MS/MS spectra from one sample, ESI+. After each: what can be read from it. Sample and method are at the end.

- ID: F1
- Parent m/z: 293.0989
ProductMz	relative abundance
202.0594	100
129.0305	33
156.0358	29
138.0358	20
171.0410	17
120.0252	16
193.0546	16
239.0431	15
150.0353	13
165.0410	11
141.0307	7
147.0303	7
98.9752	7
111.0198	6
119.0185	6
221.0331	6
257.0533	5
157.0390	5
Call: Best ion formula, uncertain: C10H10N10Na+. Another ion of the same compound would help confirm this. Observed at 19 s.

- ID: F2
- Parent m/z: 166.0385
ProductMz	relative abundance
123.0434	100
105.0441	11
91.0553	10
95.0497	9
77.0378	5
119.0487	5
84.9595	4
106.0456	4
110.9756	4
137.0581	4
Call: By mass alone: 105.0441 C6H5N2+. Observed at 97 s.

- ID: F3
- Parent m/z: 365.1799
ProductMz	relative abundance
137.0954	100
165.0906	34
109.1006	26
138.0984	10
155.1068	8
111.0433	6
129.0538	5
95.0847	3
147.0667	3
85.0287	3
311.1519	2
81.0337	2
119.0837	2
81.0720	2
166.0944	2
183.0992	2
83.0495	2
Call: C16H29O9+; most likely C16H28O9 as [M+H]+. No structure assigned. (p = 0.89). Observed at 196 s.
Ranked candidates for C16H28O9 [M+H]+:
  CC(=CCCC(C)CC(=O)O)C(=O)OCC(O)C(O)C(O)C(O)CO (in silico) 12%
  other 88%
Peaks:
  109.1006: C8H13+
  111.0433: C6H7O2+
  129.0538: C6H9O3+
  137.0954: C9H13O+
  155.1068: C9H15O2+
  165.0906: C10H13O2+

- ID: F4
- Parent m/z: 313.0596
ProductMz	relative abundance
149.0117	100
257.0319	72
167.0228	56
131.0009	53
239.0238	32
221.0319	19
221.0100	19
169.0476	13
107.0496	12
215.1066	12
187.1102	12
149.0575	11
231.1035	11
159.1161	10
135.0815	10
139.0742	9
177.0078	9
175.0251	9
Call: By mass alone: 107.0496 C7H7O+. Candidate ion formulas, none certain: C11H13N4O5S+ (score 0.29, explains 82%). Observed at 100 s.

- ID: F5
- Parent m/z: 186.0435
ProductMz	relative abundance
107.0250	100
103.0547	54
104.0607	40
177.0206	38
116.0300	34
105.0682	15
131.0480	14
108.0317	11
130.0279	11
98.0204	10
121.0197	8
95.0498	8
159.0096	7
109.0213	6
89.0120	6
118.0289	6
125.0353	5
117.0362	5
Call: By mass alone: 95.0498 C6H7O+. Observed at 164 s.

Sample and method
Source given for the study: food metagenome
Mass spectrometer: maXis
Study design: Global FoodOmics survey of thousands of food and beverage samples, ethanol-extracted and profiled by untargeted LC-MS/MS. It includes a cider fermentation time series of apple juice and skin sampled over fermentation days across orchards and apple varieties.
Sample metadata: time: day 10 of fermentation; latitude and longitude as deposited: 33.07 N, 116.59 W; method: C18 reverse phase, positive ESI, maXis Impact HD; material: supernatant from fermenting juice; extract: methanol; strain: apple variety Fuji
Title: GFOP - Food - Plate1-26;28
MassIVE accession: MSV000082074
